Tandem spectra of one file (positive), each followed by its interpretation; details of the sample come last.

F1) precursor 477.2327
[155.1428,100] "C10H19O+";
[81.0704,81] "C6H9+";
[57.0707,79] "C4H9+";
[127.0388,69] "C6H7O3+";
[85.0289,60] "C4H5O2+";
[99.0808,53] "C6H11O+";
[153.1272,50] "C10H17O+";
[103.0392,48] "C4H7O3+";
[145.0494,38] "C6H9O4+";
[99.0444,37] "C5H7O2+";
[85.0654,34] "C5H9O+";
[81.0340,32] "C5H5O+";
[195.1377,31] "C12H19O2+";
[97.0288,27] "C5H5O2+";
[83.0496,25] "C5H7O+";
[69.0341,24] "C4H5O+";
[135.0803,22] "C9H11O+";
[109.0287,21] "C6H5O2+";
[55.0550,21] "C4H7+";
[79.0548,20] "C6H7+";
[107.0859,20] "C8H11+";
[235.1326,19] "C14H19O3+"
Ion C22H37O11+, likely [M+H]+ of C22H36O11; structure open. Collision energy 27.5.

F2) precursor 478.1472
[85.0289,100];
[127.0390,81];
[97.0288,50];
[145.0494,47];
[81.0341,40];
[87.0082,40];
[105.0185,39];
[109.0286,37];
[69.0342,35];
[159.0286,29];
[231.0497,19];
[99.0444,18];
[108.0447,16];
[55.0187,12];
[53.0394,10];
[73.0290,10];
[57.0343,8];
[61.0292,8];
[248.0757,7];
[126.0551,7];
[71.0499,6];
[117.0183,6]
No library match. Tentative formulas, best first: C24H23F3NO6+ (94% of fragment height). Small ions: 127.0390 C6H7O3+, 126.0551 C6H8NO2+, 109.0286 C6H5O2+, 108.0447 C6H6NO+, 105.0185 C3H5O4+, 99.0444 C5H7O2+, 97.0288 C5H5O2+, 87.0082 C3H3O3+, 85.0289 C4H5O2+, 81.0341 C5H5O+, 73.0290 C3H5O2+, 71.0499 C4H7O+, 69.0342 C4H5O+, 61.0292 C2H5O2+, 57.0343 C3H5O+, 53.0394 C4H5+. Collision energy 27.5.

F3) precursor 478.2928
[306.2788,100] "C20H36NO+ loss of C3H9O6P";
[98.0604,11] "C5H8NO+";
[81.0706,6] "C6H9+";
[67.0549,6] "C5H7+";
[55.0551,6] "C4H7+";
[69.0706,5] "C5H9+";
[95.0861,5] "C7H11+"
Likely GP-NAE 18:2, CCCCCC=CCC=CCCCCCCCC(=O)NCCOP(=O)(O)OCC(O)CO or a close isomer (C23H44NO7P, [M+H]+). Likely class: Glycerophospholipids. Collision energy 27.5.
Chance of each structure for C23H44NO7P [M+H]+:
- 0.73 GP-NAE 18:2, CCCCCC=CCC=CCCCCCCCC(=O)NCCOP(=O)(O)OCC(O)CO
- 0.27 other

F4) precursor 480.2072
[85.0289,100] "C4H5O2+";
[121.0650,66] "C8H9O+";
[145.0494,44] "C6H9O4+";
[97.0288,26] "C5H5O2+";
[127.0390,25] "C6H7O3+";
[187.0751,21] "C12H11O2+";
[69.0342,19] "C4H5O+";
[205.0857,19] "C12H13O3+";
[163.0601,16] "C6H11O5+";
[61.0292,10] "C2H5O2+";
[109.0289,9] "C6H5O2+";
[247.0960,9] "C14H15O4+";
[81.0341,8] "C5H5O+";
[229.0860,8] "C14H13O3+";
[265.1069,8];
[57.0343,5] "C3H5O+";
[159.0802,5] "C11H11O+";
[91.0396,5] "C3H7O3+";
[99.0446,4] "C5H7O2+";
[91.0548,4] "C7H7+"
[M+NH4]+ of C20H30O12; a weak lead is OCC1OC(OCCc2ccc(OC3OC(CO)C(O)C(O)C3O)cc2)C(O)C(O)C1O or something close to it. Collision energy 27.5.

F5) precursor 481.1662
[85.0289,100] "C4H5O2+";
[145.0493,49] "C6H9O4+";
[140.0340,39] "C6H6NO3+";
[127.0390,27] "C6H7O3+";
[97.0288,26] "C5H5O2+";
[182.0809,23] "C9H12NO3+";
[140.0704,17] "C7H10NO2+";
[69.0342,16] "C4H5O+";
[163.0599,15] "C6H11O5+";
[206.0812,13] "C11H12NO3+";
[123.0314,13] "C6H5NO2+•";
[109.0285,10] "C6H5O2+";
[61.0291,9] "C2H5O2+";
[81.0340,7] "C5H5O+";
[57.0343,5] "C3H5O+";
[302.1210,5];
[91.0393,5] "C3H7O3+";
[99.0444,5] "C5H7O2+";
[164.0708,5] "C9H10NO2+";
[69.0994,4]
[M+NH4]+ of C18H25NO13; a weak lead is O=[N+]([O-])c1ccc(OC2OC(COC3OC(CO)C(O)C(O)C3O)C(O)C(O)C2O)cc1 or something close to it. Likely class: Benzene and substituted derivatives. Collision energy 27.5.

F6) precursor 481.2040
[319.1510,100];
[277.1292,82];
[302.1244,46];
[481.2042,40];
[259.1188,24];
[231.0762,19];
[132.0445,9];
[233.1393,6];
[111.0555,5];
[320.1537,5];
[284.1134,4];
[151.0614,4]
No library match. No formula scored well. Precursor loses C6H10O5 to 319.1510. Small ions: 111.0555 C5H7N2O+. Collision energy 27.5.

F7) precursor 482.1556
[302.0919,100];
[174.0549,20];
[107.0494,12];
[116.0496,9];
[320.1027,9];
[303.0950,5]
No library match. Tentative formulas, best first: C24H24N3O8+ (100% of fragment height). Precursor loses C6H12O6 to 302.0919. Small ions: 116.0496 C8H6N+, 107.0494 C7H7O+. Collision energy 27.5.

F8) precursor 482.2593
[133.0496,100] "C5H9O4+";
[115.0392,74] "C5H7O3+";
[69.0343,59] "C4H5O+";
[97.0289,49] "C5H5O2+";
[85.0290,46] "C4H5O2+";
[87.0446,39] "C4H7O2+";
[171.1380,16] "C10H19O2+";
[57.0344,16] "C3H5O+";
[153.1271,11] "C10H17O+";
[69.0705,8] "C5H9+";
[95.0859,7] "C7H11+";
[145.0493,7] "C6H9O4+";
[67.0550,6] "C5H7+";
[150.0764,6] "C5H12NO4+";
[249.1488,5] "C15H21O3+";
[93.0705,5] "C7H9+";
[79.0549,5] "C6H7+";
[81.0341,5] "C5H5O+";
[267.1589,5];
[135.1167,4] "C10H15+";
[127.0392,4] "C6H7O3+";
[81.0703,4] "C6H9+"
Ion formula probably C21H40NO11+. The call may need more than this one scan. Collision energy 27.5.

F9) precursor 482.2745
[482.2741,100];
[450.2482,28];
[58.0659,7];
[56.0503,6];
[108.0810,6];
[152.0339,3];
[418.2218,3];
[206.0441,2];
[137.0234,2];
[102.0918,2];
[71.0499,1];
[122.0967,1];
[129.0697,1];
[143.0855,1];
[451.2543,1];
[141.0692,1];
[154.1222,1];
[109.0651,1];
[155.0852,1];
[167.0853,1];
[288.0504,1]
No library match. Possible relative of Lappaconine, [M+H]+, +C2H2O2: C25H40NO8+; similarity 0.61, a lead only. Tentative formulas, best first: C25H40NO8+ (70% of fragment height). Precursor loses CH4O to 450.2482. Small ions: 143.0855 C11H11+, 129.0697 C10H9+, 122.0967 C8H12N+, 108.0810 C7H10N+, 102.0918 C5H12NO+, 71.0499 C4H7O+. Collision energy 27.5.

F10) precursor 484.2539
[275.2002,100] "C18H27O2+";
[81.0704,45] "C6H9+";
[293.2108,27] "C18H29O3+ loss of C6H9NO6";
[105.0702,26] "C8H9+";
[119.0857,23] "C9H11+";
[79.0548,22] "C6H7+";
[67.0550,21] "C5H7+";
[93.0704,20] "C7H9+";
[95.0495,20] "C6H7O+";
[91.0546,19] "C7H7+";
[55.0550,16] "C4H7+";
[95.0861,15] "C7H11+";
[133.1013,14] "C10H13+";
[257.1904,14] "C18H25O+";
[147.1169,14] "C11H15+";
[109.0650,14] "C7H9O+";
[163.1113,14] "C11H15O+";
[83.0859,13] "C6H11+";
[145.1010,13] "C11H13+";
[149.0961,13] "C10H13O+";
[109.1014,12] "C8H13+";
[121.1012,12] "C9H13+"
Ion C24H38NO9+, likely [M+NH4]+ of C24H34O9; structure open. Collision energy 27.5.

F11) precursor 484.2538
[275.2003,100] "C18H27O2+";
[293.2110,33] "C18H29O3+ loss of C6H9NO6";
[93.0703,29] "C7H9+";
[95.0496,26] "C6H7O+";
[105.0701,25] "C8H9+";
[149.0959,25] "C10H13O+";
[91.0546,24] "C7H7+";
[163.1114,23] "C11H15O+";
[67.0549,23] "C5H7+";
[81.0705,23] "C6H9+";
[145.1012,21] "C11H13+";
[133.1009,21] "C10H13+";
[223.1324,20] "C13H19O3+";
[79.0549,19] "C6H7+";
[119.0858,18] "C9H11+";
[83.0860,17] "C6H11+";
[257.1895,17] "C18H25O+";
[55.0551,16] "C4H7+";
[95.0859,16] "C7H11+";
[107.0857,14] "C8H11+";
[121.1014,12] "C9H13+";
[69.0707,10] "C5H9+"
Ion C24H38NO9+, likely [M+NH4]+ of C24H34O9; structure open. Collision energy 27.5.

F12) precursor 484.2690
[484.2687,100] "C28H38NO6+ precursor";
[382.2005,9] "C23H28NO4+ loss of C5H10O2";
[158.0963,7] "C11H12N+";
[57.0707,5] "C4H9+";
[322.1796,4] "C21H24NO2+ loss of C7H14O4";
[155.0853,3] "C12H11+";
[157.0885,2] "C11H11N+•";
[294.1847,2] "C20H24NO+ loss of C8H14O5";
[105.0701,2] "C8H9+";
[195.1173,2] "C15H15+";
[340.1892,2] "C18H28O6+•";
[74.0607,2] "C3H8NO+";
[174.0907,2] "C11H12NO+";
[132.0809,2] "C9H10N+";
[181.1008,2] "C14H13+";
[91.0546,1] "C7H7+";
[94.0655,1] "C6H8N+";
[193.1007,1] "C15H13+";
[276.1742,1] "C20H22N+";
[93.0703,1] "C7H9+";
[209.1329,1] "C16H17+";
[143.0854,1] "C11H11+"
Ion C28H38NO6+, likely [M+H]+ of C28H37NO6; structure open. Likely class: Prenol lipids. Collision energy 27.5.
Chance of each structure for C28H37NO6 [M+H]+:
- 0.40 Contortine, C=C1CC23CC(=O)C4C5(C)CN(C)C6C2C(=O)C1CC3C64CC(OC(C)=O)C5OC(=O)C(C)CC
- 0.30 Sczukitine, C=C1C2CC3C4(CC(=O)C5C6(C)CC(OC(=O)C(C)CC)CC53C(C4C2=O)N(C)C6)C1OC(C)=O
- 0.30 other

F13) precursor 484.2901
[484.2899,100] "C25H42NO8+ precursor";
[452.2634,19] "C24H38NO7+ loss of CH4O";
[58.0659,8] "C3H8N+";
[56.0503,5] "C3H6N+";
[108.0810,4] "C7H10N+";
[420.2369,3] "C23H34NO6+ loss of C2H8O2";
[85.0289,3] "C4H5O2+";
[154.1225,2] "C9H16NO+";
[81.0704,2] "C6H9+";
[125.0235,2] "C6H5O3+";
[97.0288,1] "C5H5O2+";
[129.0698,1] "C10H9+";
[79.0548,1] "C6H7+";
[107.0493,1] "C7H7O+";
[141.0699,1] "C11H9+";
[155.0854,1] "C12H11+";
[169.1010,1] "C13H13+";
[453.2686,1];
[122.0966,1] "C8H12N+";
[125.0963,1] "C8H13O+";
[131.0853,1] "C10H11+";
[143.0853,1] "C11H11+"
Ion C25H42NO8+, likely [M+H]+ of C25H41NO8; structure open. Likely class: Prenol lipids. Collision energy 27.5.
Chance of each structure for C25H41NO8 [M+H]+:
- 0.14 CCN1CC2(CO)CCC(OC)C34C5CC6C(OC)CC(O)(C5C6OC)C(O)(OC13)C(OC)C24
- 0.09 CCN1CC2(COC)C(O)CC(OC)C34C5CC6(O)C(OC)CC(O)(C5C6O)C(C(OC)C23)C14
- 0.08 CCN1CC2(COC)CCC(OC)C34C5CC6(O)C(O)C5C(O)(C(O)C6OC)C(C(OC)C23)C14
- 0.07 CCN1CC2(CO)CCC(OC)C34C2C(OC)C(O)(C13)C1(O)CC(OC)C2CC4(O)C1C2OC
- 0.62 other

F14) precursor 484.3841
[89.0602,100] "C4H9O2+";
[133.0859,48] "C6H13O3+";
[57.0707,28] "C4H9+";
[71.0862,27] "C5H11+";
[85.1017,24] "C6H13+";
[177.1119,17] "C8H17O4+";
[467.3585,11] "C24H51O8+ loss of NH3";
[229.2163,8] "C14H29O2+";
[73.0654,7] "C4H9O+";
[327.2002,7] "C14H31O8+ loss of C10H23N";
[185.1898,7] "C12H25O+";
[273.2419,5]
[M+NH4]+ of C24H50O8; a weak lead is CCCCCCCCCCOCCOCCOCCOCCOCCOCCOCCO or something close to it. Likely class: Organooxygen compounds. Collision energy 27.5.
Chance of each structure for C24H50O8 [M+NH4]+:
- 0.68 CCCCCCCCCCOCCOCCOCCOCCOCCOCCOCCO
- 0.32 other

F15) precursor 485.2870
[313.2734,100] "C19H37O3+ loss of C3H9O6P";
[57.0707,25] "C4H9+";
[71.0862,15] "C5H11+";
[95.0859,10] "C7H11+";
[81.0705,9] "C6H9+";
[85.1018,8] "C6H13+";
[89.0601,8] "C4H9O2+";
[98.9844,8] "H4O4P+";
[57.0342,7] "C3H5O+";
[67.0548,6] "C5H7+";
[109.1011,6] "C8H13+";
[83.0860,6] "C6H11+";
[69.0706,5] "C5H9+";
[133.0860,5] "C6H13O3+";
[105.0704,4] "C8H9+";
[133.1009,4] "C10H13+"
Tentatively the lipid LPG 16:0 (C22H45O9P, [M+H]+). Collision energy 27.5.

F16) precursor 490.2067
[490.2065,100] "C25H32NO9+ precursor";
[328.1539,26] "C19H22NO4+ loss of C6H10O5";
[58.0660,23] "C3H8N+";
[192.1018,10] "C11H14NO2+";
[265.0856,9] "C17H13O3+";
[237.0906,8] "C16H13O2+";
[297.1118,7] "C18H17O4+ loss of C7H15NO5";
[285.1116,7] "C17H17O4+";
[211.0754,6] "C14H11O2+";
[205.0647,6] "C15H9O+";
[271.0960,6] "C16H15O4+";
[243.1010,5] "C15H15O3+";
[239.0698,5] "C15H11O3+";
[191.0947,4] "C11H13NO2+•";
[270.0883,4] "C16H14O4+•";
[227.0695,4] "C14H11O3+";
[282.0894,4] "C17H14O4+•";
[162.0913,3] "C10H12NO+";
[266.0923,3];
[190.0868,3] "C11H12NO2+";
[255.0651,3] "C15H11O4+";
[233.0597,3] "C16H9O2+"
Ion C25H32NO9+, likely [M+H]+ of C25H31NO9; structure open. Collision energy 27.5.

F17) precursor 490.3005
[275.2003,100];
[293.2105,58] "C18H29O3+ loss of C6H15NO6";
[81.0705,50] "C6H9+";
[67.0550,23] "C5H7+";
[79.0548,19] "C6H7+";
[91.0547,19] "C7H7+";
[105.0703,19] "C8H9+";
[109.0650,18] "C7H9O+";
[119.0857,17] "C9H11+";
[93.0703,16] "C7H9+";
[95.0860,16] "C7H11+";
[133.1011,15] "C10H13+";
[147.1169,15] "C11H15+";
[69.0705,12] "C5H9+";
[370.2007,11] "C19H30O7+•";
[107.0857,11] "C8H11+";
[85.0289,11] "C4H5O2+";
[55.0551,11] "C4H7+";
[95.0497,10] "C6H7O+";
[145.1011,9] "C11H13+";
[107.0493,9] "C7H7O+";
[83.0861,8] "C6H11+"
Ion formula probably C24H44NO9+. Collision energy 27.5.

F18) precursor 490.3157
[490.3154,100] "C28H44NO6+ precursor";
[58.0659,41] "C3H8N+";
[328.2628,3] "C22H34NO+ loss of C6H10O5";
[69.0342,2] "C4H5O+";
[85.0290,2] "C4H5O2+";
[312.2684,2] "C22H34N+ loss of C6H10O6"
Ion formula probably C28H44NO6+. Collision energy 27.5.

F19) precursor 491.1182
[287.0544,100] "C15H11O6+";
[97.0287,16] "C5H5O2+";
[153.0180,5] "C7H5O4+";
[81.0341,4] "C5H5O+";
[127.0390,4] "C6H7O3+"
Likely kaempferol-O-acetylhexoside, CC(=O)OCC1OC(Oc2c(-c3ccc(O)cc3)oc3cc(O)cc(O)c3c2=O)C(O)C(O)C1O or a close isomer (C23H22O12, [M+H]+). Likely class: Flavonoids. Collision energy 27.5.
Chance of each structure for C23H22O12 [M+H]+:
- 0.20 kaempferol-O-acetylhexoside, CC(=O)OCC1OC(Oc2c(-c3ccc(O)cc3)oc3cc(O)cc(O)c3c2=O)C(O)C(O)C1O
- 0.80 other

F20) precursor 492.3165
[203.1791,100] "C15H23+";
[81.0705,100] "C6H9+";
[221.1895,92] "C15H25O+";
[67.0549,88] "C5H7+";
[95.0859,70] "C7H11+";
[295.2258,62] "C18H31O3+ loss of C6H15NO6";
[79.0548,37] "C6H7+";
[121.1012,30] "C9H13+";
[105.0704,28] "C8H9+";
[93.0704,28] "C7H9+";
[109.1014,27] "C8H13+";
[91.0548,25] "C7H7+";
[119.0858,24] "C9H11+";
[137.1325,23] "C10H17+";
[147.1163,22] "C11H15+";
[69.0705,21] "C5H9+";
[123.1168,21] "C9H15+";
[133.1012,20] "C10H13+";
[55.0550,17] "C4H7+";
[83.0862,17] "C6H11+";
[107.0858,16] "C8H11+";
[313.2359,16]
Ion formula probably C24H46NO9+. Collision energy 27.5.

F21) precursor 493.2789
[493.2794,100] "C27H41O8+ precursor";
[81.0340,79] "C5H5O+";
[211.1326,69] "C12H19O3+";
[193.1221,69] "C12H17O2+";
[79.0548,51] "C6H7+";
[91.0546,49] "C7H7+";
[93.0703,47] "C7H9+";
[81.0704,44] "C6H9+";
[95.0496,40] "C6H7O+";
[67.0549,38] "C5H7+";
[55.0550,35] "C4H7+";
[105.0701,35] "C8H9+";
[83.0860,35] "C6H11+";
[163.1116,34] "C11H15O+";
[85.0289,32] "C4H5O2+";
[119.0856,30] "C9H11+";
[83.0497,28] "C5H7O+";
[107.0857,22] "C8H11+";
[145.1010,21] "C11H13+";
[121.1013,18] "C9H13+";
[95.0859,18] "C7H11+";
[107.0494,18] "C7H7O+"
Ion formula probably C27H41O8+. Collision energy 27.5.

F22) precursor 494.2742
[494.2734,100] "C26H40NO8+ precursor";
[476.2589,36];
[374.2320,31] "C22H32NO4+ loss of C4H8O4";
[392.2422,20] "C22H34NO5+ loss of C4H6O3";
[58.0659,19] "C3H8N+";
[108.0811,14] "C7H10N+";
[56.0503,12] "C3H6N+";
[342.2068,7] "C21H28NO3+ loss of C5H12O5";
[444.2348,6];
[91.0547,5] "C7H7+";
[140.1070,5] "C8H14NO+";
[155.0852,5] "C12H11+";
[129.0699,5] "C10H9+";
[122.0966,4] "C8H12N+";
[143.0856,4] "C11H11+";
[123.0441,4] "C7H7O2+";
[312.1948,4] "C20H26NO2+ loss of C6H14O6";
[356.2220,4] "C22H30NO3+ loss of C4H10O5";
[102.0921,4] "C5H12NO+";
[141.0701,4] "C11H9+";
[79.0549,4] "C6H7+";
[416.2016,4]
Ion C26H40NO8+, likely [M+H]+ of C26H39NO8; structure open. Likely class: Prenol lipids. Collision energy 27.5.

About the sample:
Source given for the study: Aconitum carmichaelii
Instrument: Q Exactive
Dataset: Reference metabolome of Aconitum carmichaelii, several tissues, redundant spectra removed
